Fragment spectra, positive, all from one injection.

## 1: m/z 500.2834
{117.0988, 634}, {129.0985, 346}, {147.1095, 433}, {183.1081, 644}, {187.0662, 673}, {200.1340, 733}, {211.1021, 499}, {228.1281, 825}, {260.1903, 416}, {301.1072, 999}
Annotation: No formula scored well. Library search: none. tR 3.2 min.

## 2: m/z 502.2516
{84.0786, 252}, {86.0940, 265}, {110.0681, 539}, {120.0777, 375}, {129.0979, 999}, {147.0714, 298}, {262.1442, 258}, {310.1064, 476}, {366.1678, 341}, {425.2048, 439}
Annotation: Small ions: 86.0940 C5H12N+, 84.0786 C5H10N+. Possible markers: 86.0940 (leucine or isoleucine immonium), 84.0786 (lysine or pipecolate immonium). No formula scored well. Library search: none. tR 3.2 min.

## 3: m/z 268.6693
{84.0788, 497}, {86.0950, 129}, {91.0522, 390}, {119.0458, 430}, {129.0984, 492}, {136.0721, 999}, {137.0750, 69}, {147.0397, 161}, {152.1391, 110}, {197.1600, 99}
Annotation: No formula scored well. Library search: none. tR 3.1 min.

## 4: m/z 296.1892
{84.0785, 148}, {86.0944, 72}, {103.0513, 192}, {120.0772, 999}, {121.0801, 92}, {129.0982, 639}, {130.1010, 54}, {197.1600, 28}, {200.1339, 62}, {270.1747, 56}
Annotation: Small ions: 86.0944 C5H12N+, 84.0785 C5H10N+. No formula scored well. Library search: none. tR 3.3 min.

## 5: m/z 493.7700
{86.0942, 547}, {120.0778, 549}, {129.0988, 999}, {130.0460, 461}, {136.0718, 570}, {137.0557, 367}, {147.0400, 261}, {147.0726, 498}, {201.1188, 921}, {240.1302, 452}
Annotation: Small ions: 86.0942 C5H12N+. Possible markers: 86.0942 (leucine or isoleucine immonium). No formula scored well. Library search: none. tR 3.0 min.

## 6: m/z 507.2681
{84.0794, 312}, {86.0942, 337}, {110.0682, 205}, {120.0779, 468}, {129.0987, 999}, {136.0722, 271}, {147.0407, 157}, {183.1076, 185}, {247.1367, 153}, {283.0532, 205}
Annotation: Small ions: 86.0942 C5H12N+, 84.0794 C5H10N+. Possible markers: 86.0942 (leucine or isoleucine immonium), 84.0794 (lysine or pipecolate immonium). No formula scored well. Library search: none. tR 3.1 min.

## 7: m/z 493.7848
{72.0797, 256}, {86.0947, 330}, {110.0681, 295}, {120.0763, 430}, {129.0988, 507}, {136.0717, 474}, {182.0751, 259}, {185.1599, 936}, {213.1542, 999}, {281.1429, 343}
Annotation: Small ions: 86.0947 C5H12N+, 72.0797 C4H10N+. Possible markers: 86.0947 (leucine or isoleucine immonium). No formula scored well. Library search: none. tR 3.2 min.

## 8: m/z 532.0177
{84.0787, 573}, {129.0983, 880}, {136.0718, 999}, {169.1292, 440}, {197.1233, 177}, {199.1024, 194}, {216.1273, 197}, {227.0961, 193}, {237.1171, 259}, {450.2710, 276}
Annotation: Small ions: 84.0787 C5H10N+. Possible markers: 84.0787 (lysine or pipecolate immonium). No formula scored well. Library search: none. tR 3.2 min.

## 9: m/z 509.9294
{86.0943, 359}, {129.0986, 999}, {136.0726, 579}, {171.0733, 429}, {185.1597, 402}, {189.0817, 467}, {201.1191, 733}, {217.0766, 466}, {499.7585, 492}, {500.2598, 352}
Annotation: Small ions: 86.0943 C5H12N+. Possible markers: 86.0943 (leucine or isoleucine immonium). No formula scored well. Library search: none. tR 3.0 min.

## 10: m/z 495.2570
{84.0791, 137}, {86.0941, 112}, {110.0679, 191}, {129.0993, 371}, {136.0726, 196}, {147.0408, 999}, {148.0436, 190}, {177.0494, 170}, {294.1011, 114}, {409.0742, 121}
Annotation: Small ions: 86.0941 C5H12N+, 84.0791 C5H10N+. No formula scored well. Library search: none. tR 2.9 min.

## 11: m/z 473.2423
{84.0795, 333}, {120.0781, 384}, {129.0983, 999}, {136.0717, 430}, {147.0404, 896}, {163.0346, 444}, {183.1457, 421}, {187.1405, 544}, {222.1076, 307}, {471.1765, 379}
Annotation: Small ions: 84.0795 C5H10N+. Possible markers: 84.0795 (lysine or pipecolate immonium). No formula scored well. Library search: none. tR 3.0 min.

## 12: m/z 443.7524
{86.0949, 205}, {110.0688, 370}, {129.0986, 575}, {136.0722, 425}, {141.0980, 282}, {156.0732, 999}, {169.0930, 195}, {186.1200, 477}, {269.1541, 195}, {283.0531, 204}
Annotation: Small ions: 86.0949 C5H12N+. Possible markers: 86.0949 (leucine or isoleucine immonium). No formula scored well. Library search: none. tR 2.9 min.

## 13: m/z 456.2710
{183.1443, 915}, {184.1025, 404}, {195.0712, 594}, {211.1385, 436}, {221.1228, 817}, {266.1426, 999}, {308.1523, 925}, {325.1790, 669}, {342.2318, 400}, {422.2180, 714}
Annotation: No formula scored well. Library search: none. tR 3.2 min.

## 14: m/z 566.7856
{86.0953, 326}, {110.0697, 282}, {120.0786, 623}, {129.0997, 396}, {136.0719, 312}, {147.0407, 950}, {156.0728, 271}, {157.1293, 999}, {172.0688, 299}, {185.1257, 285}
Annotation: Small ions: 86.0953 C5H12N+. Possible markers: 86.0953 (leucine or isoleucine immonium). No formula scored well. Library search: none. tR 2.9 min.

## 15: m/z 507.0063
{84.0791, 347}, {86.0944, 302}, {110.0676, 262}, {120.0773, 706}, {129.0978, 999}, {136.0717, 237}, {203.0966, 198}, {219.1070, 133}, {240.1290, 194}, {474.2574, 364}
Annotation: Small ions: 86.0944 C5H12N+, 84.0791 C5H10N+. Possible markers: 86.0944 (leucine or isoleucine immonium), 84.0791 (lysine or pipecolate immonium). No formula scored well. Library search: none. tR 3.1 min.

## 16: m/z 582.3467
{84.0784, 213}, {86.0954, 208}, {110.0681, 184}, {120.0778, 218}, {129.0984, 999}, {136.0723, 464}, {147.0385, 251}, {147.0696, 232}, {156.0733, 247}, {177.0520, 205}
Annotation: Small ions: 86.0954 C5H12N+, 84.0784 C5H10N+. Possible markers: 86.0954 (leucine or isoleucine immonium), 84.0784 (lysine or pipecolate immonium). No formula scored well. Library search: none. tR 3.2 min.

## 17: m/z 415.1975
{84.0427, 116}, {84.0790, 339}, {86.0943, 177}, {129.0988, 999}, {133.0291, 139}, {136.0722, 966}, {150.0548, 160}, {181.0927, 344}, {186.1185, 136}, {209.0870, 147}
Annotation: Best ion formula, uncertain: C21H27N4O5+. The call may need more than this one scan. (p = 0.78). tR 3.0 min.
Structure candidates for C21H26N4O5 [M+H]+, most likely first: CC(C)C(NC(=O)C1CCC(=O)N1)C(=O)NC(Cc1c[nH]c2ccccc12)C(=O)O (in silico): 0.10; other: 0.90
Peaks: 84.0427 = C4H6NO+; 84.0790 = C5H10N+; 86.0943 = C5H12N+; 150.0548 = C8H8NO2+; 181.0927 = C4H13N4O4+; 209.0870 = C5H13N4O5+

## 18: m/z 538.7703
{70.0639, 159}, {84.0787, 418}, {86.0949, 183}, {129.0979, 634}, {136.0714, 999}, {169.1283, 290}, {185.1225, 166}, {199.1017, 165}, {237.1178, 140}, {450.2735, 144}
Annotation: Small ions: 86.0949 C5H12N+, 84.0787 C5H10N+, 70.0639 C4H8N+. Possible markers: 86.0949 (leucine or isoleucine immonium), 84.0787 (lysine or pipecolate immonium), 70.0639 (proline immonium). No formula scored well. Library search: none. tR 3.2 min.

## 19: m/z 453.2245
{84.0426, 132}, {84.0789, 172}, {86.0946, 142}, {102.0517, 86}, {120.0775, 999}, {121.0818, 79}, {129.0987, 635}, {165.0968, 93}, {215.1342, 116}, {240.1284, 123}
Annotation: Small ions: 86.0946 C5H12N+, 84.0789 C5H10N+. Possible markers: 84.0789 (lysine or pipecolate immonium). No formula scored well. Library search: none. tR 3.0 min.

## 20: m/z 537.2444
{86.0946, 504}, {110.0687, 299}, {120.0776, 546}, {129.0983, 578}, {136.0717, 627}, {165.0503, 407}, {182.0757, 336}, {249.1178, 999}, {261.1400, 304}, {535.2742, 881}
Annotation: Best ion formula, uncertain: C32H33N4O4+. This ion alone may not settle the call. tR 3.1 min.

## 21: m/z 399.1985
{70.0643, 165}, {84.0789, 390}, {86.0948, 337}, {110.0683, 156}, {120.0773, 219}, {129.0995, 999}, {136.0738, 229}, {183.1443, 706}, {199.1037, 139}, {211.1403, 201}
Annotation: Small ions: 86.0948 C5H12N+, 84.0789 C5H10N+, 70.0643 C4H8N+. Possible markers: 86.0948 (leucine or isoleucine immonium), 84.0789 (lysine or pipecolate immonium), 70.0643 (proline immonium). No formula scored well. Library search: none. tR 3.0 min.

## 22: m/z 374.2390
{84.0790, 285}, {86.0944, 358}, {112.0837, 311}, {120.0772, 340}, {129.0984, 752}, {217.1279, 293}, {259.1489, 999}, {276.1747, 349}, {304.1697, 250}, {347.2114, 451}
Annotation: Small ions: 86.0944 C5H12N+, 84.0790 C5H10N+. Possible markers: 86.0944 (leucine or isoleucine immonium), 84.0790 (lysine or pipecolate immonium). No formula scored well. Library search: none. tR 3.1 min.

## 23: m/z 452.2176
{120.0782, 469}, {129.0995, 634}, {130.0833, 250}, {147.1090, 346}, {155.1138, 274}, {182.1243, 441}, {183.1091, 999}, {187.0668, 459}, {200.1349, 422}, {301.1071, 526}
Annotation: No formula scored well. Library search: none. tR 3.0 min.

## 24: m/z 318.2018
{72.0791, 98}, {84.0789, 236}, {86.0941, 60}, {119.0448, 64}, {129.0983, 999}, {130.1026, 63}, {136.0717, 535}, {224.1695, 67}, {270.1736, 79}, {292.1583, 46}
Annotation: Best ion formula, uncertain: C19H28NO3+. The call may need more than this one scan. Some main peaks are unassigned, so the spectrum may be mixed. tR 3.2 min.

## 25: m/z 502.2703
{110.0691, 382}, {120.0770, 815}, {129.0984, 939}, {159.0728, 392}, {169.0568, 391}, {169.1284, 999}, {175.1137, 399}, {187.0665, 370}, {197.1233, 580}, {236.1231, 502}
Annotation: No formula scored well. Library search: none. tR 3.2 min.

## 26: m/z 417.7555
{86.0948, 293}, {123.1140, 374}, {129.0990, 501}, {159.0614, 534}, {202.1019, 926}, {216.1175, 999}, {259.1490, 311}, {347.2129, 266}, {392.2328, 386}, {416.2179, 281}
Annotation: Small ions: 86.0948 C5H12N+. Possible markers: 86.0948 (leucine or isoleucine immonium). No formula scored well. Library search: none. tR 2.9 min.

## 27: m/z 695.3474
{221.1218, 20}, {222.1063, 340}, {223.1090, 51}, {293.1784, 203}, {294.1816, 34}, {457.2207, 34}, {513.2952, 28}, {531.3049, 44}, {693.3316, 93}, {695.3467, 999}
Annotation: Candidate ion formulas, none certain: C33H51N4O12+ (97% of fragment height); C38H51N2O10+ (97% of fragment height). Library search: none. tR 3.2 min.

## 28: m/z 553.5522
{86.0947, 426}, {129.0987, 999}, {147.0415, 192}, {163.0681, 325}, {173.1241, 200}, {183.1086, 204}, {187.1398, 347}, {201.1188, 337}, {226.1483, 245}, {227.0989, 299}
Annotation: Small ions: 86.0947 C5H12N+. Possible markers: 86.0947 (leucine or isoleucine immonium). No formula scored well. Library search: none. tR 3.0 min.

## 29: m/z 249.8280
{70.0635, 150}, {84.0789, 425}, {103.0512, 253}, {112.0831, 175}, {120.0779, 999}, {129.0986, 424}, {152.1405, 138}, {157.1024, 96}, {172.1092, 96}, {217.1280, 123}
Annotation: No formula scored well. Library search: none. tR 3.1 min.

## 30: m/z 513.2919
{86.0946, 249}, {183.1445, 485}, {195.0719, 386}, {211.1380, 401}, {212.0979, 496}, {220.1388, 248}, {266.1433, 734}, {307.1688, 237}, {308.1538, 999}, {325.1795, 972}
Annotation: Small ions: 86.0946 C5H12N+. Possible markers: 86.0946 (leucine or isoleucine immonium). No formula scored well. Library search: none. tR 3.0 min.

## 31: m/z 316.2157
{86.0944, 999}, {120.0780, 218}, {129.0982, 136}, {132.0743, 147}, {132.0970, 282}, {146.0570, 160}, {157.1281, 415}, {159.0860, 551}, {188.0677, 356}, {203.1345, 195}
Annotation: Small ions: 86.0944 C5H12N+. Possible markers: 86.0944 (leucine or isoleucine immonium). No formula scored well. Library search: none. tR 3.1 min.

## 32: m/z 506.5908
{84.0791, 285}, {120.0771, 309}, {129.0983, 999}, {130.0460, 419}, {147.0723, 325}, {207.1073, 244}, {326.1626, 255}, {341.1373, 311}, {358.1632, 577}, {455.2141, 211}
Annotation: Small ions: 84.0791 C5H10N+. Possible markers: 84.0791 (lysine or pipecolate immonium). No formula scored well. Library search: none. tR 3.2 min.

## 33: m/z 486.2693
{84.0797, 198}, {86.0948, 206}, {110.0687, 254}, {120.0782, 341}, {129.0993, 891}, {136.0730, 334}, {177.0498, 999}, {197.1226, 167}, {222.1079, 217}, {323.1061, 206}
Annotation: Small ions: 86.0948 C5H12N+, 84.0797 C5H10N+. Possible markers: 86.0948 (leucine or isoleucine immonium), 84.0797 (lysine or pipecolate immonium). No formula scored well. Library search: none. tR 3.0 min.

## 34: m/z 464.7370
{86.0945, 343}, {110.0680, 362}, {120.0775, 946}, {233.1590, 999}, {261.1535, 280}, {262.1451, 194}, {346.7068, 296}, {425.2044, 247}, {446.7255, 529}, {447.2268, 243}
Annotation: Neutral losses: H2O to 446.7255. Small ions: 86.0945 C5H12N+. Possible markers: 86.0945 (leucine or isoleucine immonium). No formula scored well. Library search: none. tR 3.1 min.

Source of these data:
Source: Solanum tuberosum
Instrument: maXis
Preparation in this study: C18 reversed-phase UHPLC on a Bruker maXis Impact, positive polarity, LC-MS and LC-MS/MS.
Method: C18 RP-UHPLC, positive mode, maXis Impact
Dataset: Food potato 2018
Repository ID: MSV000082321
